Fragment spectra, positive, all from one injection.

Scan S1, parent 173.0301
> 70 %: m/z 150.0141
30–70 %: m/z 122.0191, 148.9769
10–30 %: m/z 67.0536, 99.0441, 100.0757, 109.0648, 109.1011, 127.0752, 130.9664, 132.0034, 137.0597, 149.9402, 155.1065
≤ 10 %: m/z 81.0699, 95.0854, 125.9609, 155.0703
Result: Likely inorganic or metal-containing ion. This scan alone may not settle the call. (p = 0.78). Retention 0.6 min.

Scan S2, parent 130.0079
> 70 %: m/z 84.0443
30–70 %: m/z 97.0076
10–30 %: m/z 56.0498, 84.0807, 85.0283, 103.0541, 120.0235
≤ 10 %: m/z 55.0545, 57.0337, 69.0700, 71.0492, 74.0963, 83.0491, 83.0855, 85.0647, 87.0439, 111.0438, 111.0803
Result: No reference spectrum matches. Formula: undetermined. By mass alone: 85.0283 C4H5O2+. Retention 0.7 min.

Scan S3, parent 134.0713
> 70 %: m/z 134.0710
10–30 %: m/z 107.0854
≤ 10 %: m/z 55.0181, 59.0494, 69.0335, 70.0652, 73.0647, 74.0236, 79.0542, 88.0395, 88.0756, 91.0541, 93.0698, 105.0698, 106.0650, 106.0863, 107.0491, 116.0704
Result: Ion formula probably C7H8N3+. Retention 0.7 min.

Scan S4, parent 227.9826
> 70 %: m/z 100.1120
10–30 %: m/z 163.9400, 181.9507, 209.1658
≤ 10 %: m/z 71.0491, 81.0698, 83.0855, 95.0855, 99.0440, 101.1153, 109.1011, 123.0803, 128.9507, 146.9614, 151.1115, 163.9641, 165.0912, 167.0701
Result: Reads as iron adduct ion (FeC6H8N2O4+). (p = 0.81). Retention 1.1 min.

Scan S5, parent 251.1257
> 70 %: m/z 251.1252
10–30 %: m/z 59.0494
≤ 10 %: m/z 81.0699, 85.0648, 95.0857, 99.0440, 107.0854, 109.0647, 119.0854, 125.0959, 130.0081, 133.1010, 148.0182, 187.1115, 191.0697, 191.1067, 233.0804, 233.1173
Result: Ion formula probably C12H20NaO4+. This scan alone may not settle the call. (p = 0.65). Retention 1.4 min.

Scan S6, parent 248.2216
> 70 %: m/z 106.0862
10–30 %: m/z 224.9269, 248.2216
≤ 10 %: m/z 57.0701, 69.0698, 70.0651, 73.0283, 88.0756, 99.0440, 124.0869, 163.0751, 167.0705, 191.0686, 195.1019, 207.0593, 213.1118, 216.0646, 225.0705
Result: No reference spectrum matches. Ranked ion formulas (unconfirmed): C13H30NO3+ (score 0.29, explains 46%). By mass alone: 106.0862 C4H12NO2+, 88.0756 C4H10NO+, 57.0701 C4H9+. Retention 2.2 min.

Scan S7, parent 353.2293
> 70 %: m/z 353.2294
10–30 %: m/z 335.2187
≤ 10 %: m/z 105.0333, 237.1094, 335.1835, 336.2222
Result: Ion formula probably C18H34NaO5+. (p = 0.80). Retention 3.6 min.

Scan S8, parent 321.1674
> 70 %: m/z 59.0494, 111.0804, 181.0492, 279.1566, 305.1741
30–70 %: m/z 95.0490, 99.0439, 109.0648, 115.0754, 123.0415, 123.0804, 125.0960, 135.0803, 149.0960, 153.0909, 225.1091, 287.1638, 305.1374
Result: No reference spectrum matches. Formula: undetermined. Neutral losses: C2H2O to 279.1566. By mass alone: 153.0909 C9H13O2+, 123.0804 C8H11O+, 115.0754 C6H11O2+, 111.0804 C7H11O+, 109.0648 C7H9O+, 99.0439 C5H7O2+, 95.0490 C6H7O+, 59.0494 C3H7O+. Retention 3.7 min.

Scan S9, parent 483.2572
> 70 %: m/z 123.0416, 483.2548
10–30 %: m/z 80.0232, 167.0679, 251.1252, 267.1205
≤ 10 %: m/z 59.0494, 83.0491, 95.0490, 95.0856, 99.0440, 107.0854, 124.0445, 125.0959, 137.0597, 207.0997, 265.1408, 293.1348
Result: Ion formula probably C23H40NaO9+. (p = 0.59). Retention 4.7 min.

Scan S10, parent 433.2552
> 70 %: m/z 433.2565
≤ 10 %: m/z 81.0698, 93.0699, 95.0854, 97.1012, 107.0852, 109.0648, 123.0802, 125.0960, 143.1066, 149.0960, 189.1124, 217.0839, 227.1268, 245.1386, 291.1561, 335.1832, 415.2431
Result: C23H38NaO6+; most likely C23H38O6 as [M+Na]+. No structure assigned. (p = 0.86). Retention 5.3 min.

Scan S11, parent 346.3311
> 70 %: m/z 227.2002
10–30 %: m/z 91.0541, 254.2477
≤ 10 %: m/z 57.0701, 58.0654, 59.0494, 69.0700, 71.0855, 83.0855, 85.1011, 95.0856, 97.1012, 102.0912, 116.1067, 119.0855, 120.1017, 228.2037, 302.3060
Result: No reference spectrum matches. Ranked ion formulas (unconfirmed): C20H44NO3+ (score 0.18, explains 65%). By mass alone: 91.0541 C7H7+, 85.1011 C6H13+, 71.0855 C5H11+, 58.0654 C3H8N+, 57.0701 C4H9+. Retention 5.5 min.

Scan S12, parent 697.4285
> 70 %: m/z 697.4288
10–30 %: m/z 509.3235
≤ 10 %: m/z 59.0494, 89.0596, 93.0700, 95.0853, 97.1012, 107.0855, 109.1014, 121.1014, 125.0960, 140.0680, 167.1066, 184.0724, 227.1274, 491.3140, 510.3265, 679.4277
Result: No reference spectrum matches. Formula: undetermined. By mass alone: 167.1066 C10H15O2+, 125.0960 C8H13O+, 109.1014 C8H13+, 107.0855 C8H11+, 97.1012 C7H13+, 95.0853 C7H11+, 93.0700 C7H9+, 89.0596 C4H9O2+. Retention 5.7 min.

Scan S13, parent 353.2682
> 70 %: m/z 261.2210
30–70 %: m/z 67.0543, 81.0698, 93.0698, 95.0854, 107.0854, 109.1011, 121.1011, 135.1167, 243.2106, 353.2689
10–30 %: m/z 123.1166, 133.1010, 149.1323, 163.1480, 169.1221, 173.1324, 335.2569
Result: Tentatively the lipid MG 18:3 (C21H36O4, [M+H]+). (p = 0.51). Retention 5.8 min.

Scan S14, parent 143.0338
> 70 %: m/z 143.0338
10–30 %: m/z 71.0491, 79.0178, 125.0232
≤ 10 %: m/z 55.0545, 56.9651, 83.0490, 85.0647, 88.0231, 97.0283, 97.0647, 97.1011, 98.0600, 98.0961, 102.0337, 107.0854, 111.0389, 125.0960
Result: C6H7O4+; most likely C6H6O4 as [M+H]+. No structure assigned. Retention 5.9 min.

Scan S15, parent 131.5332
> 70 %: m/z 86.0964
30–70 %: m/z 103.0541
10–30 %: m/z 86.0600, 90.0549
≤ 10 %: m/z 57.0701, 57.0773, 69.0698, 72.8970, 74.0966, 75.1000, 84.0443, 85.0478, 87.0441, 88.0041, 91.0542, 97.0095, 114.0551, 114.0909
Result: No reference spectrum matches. Formula: undetermined. Retention 6.0 min.

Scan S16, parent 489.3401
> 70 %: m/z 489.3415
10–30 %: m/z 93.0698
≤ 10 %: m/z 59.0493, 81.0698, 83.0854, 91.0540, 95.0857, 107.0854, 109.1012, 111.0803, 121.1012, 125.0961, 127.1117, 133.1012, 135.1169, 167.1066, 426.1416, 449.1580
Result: Tentatively CCCCCCCCCCOCCOCCOCCOCCOCCOCCOCCO or a related isomer (C24H50O8, [M+Na]+). Likely class: Organooxygen compounds. This ion alone may not settle the call. (p = 0.56). Retention 6.4 min.

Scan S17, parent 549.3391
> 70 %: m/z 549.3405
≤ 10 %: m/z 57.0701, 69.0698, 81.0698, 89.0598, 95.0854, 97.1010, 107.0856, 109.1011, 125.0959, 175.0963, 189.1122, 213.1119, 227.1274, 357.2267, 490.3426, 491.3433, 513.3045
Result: Ion formula probably C26H54KO9+. This ion alone may not settle the call. (p = 0.59). Retention 6.5 min.

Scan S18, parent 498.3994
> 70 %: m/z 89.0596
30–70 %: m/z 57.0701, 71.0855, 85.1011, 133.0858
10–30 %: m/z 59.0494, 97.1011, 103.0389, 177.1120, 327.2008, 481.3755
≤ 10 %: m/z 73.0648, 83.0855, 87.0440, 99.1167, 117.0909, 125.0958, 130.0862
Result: Tentatively CCCCCCCCCCCOCCOCCOCCOCCOCCOCCOCCO or a related isomer (C25H52O8, [M+NH4]+). Likely class: Organooxygen compounds. (p = 0.52). Retention 6.6 min.
Candidates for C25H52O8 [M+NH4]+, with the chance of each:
- CCCCCCCCCCOCC(C)OCCOCCOCCOCCOCCOCCO (0.30)
- CCCCCCCCCCCOCCOCCOCCOCCOCCOCCOCCO (0.12)
- none of these (0.58)

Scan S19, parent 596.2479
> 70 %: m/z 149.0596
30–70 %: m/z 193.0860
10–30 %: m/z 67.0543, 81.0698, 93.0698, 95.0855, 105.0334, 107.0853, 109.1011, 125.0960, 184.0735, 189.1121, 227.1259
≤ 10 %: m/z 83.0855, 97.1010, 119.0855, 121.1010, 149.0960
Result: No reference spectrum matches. Formula: undetermined. By mass alone: 149.0960 C10H13O+, 125.0960 C8H13O+, 109.1011 C8H13+, 107.0853 C8H11+, 95.0855 C7H11+, 93.0698 C7H9+, 81.0698 C6H9+, 67.0543 C5H7+. Retention 6.7 min.

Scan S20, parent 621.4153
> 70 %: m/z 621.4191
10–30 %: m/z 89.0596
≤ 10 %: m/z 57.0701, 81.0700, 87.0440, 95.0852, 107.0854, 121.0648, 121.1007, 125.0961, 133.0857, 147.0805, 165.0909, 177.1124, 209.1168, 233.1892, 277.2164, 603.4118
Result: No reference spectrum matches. Formula: undetermined. By mass alone: 133.0857 C6H13O3+, 125.0961 C8H13O+, 121.0648 C8H9O+, 107.0854 C8H11+, 95.0852 C7H11+, 89.0596 C4H9O2+, 87.0440 C4H7O2+, 57.0701 C4H9+. Retention 6.7 min.

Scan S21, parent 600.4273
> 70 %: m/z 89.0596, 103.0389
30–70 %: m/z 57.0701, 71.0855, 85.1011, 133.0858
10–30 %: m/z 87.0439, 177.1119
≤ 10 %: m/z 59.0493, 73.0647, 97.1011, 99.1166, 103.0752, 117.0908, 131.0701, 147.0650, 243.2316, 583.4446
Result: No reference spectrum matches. Formula: undetermined. By mass alone: 133.0858 C6H13O3+, 117.0908 C6H13O2+, 103.0389 C4H7O3+, 89.0596 C4H9O2+, 87.0439 C4H7O2+, 85.1011 C6H13+, 71.0855 C5H11+, 57.0701 C4H9+. Retention 6.9 min.

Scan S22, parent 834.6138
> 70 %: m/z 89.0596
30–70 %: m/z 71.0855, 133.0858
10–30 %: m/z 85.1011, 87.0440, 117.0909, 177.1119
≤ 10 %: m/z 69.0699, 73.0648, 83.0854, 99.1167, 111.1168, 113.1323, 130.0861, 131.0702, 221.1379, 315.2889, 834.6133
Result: Tentatively CCCCCCCCCCCCCOCCOCCOCCOCCOCCOCCOCCOCCOCCOCCOCCOCCOCCOCCO or a related isomer (C41H84O15, [M+NH4]+). Likely class: Organooxygen compounds. (p = 0.51). Retention 7.1 min.
Candidates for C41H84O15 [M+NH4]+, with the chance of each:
- CCCCCCCCCCCCCOCCOCCOCCOCCOCCOCCOCCOCCOCCOCCOCCOCCOCCOCCO (0.37)
- CC(C)CCCCCCCCCCOCCOCCOCCOCCOCCOCCOCCOCCOCCOCCOCCOCCOCCOCCO (0.05)
- none of these (0.58)

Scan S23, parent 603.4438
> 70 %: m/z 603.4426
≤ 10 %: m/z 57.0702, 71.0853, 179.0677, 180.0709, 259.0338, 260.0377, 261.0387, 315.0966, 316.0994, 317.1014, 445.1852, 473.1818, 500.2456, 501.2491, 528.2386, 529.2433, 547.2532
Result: Composition C31H64NaO9+; not identified further. This ion alone may not settle the call. Retention 8.2 min.

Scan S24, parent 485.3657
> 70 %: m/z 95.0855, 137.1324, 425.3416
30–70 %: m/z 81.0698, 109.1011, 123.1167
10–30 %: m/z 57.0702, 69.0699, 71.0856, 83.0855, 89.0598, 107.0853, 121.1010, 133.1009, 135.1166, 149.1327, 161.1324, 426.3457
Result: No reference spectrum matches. Formula: undetermined. By mass alone: 137.1324 C10H17+, 123.1167 C9H15+, 121.1010 C9H13+, 109.1011 C8H13+, 95.0855 C7H11+, 89.0598 C4H9O2+, 81.0698 C6H9+, 57.0702 C4H9+. Retention 8.4 min.

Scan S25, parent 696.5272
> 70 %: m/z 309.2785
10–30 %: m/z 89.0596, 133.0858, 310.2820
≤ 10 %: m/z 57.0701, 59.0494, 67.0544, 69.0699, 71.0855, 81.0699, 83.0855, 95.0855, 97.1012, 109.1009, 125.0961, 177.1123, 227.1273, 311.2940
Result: Tentatively CCCCCCCCC=CCCCCCCCC(=O)OCCOCCOCCOCCOCCOCCOCCOCCOCCO or a related isomer (C36H70O11, [M+NH4]+). Likely class: Fatty Acyls. (p = 0.63). Retention 8.5 min.
Candidates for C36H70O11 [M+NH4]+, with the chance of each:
- CCCCCCCCC=CCCCCCCCC(=O)OCCOCCOCCOCCOCCOCCOCCOCCOCCO (0.63)
- none of these (0.37)

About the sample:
Source given for the study: built environment
MS platform: Q Exactive
Preparation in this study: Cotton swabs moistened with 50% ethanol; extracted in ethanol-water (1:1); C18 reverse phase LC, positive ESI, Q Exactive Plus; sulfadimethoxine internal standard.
Setting: office building
Material: linoleum surface swab
Surface location: elevatorFloor
Method: C18 positive ESI Q Exactive Plus
Extract: 50% ethanol
Study: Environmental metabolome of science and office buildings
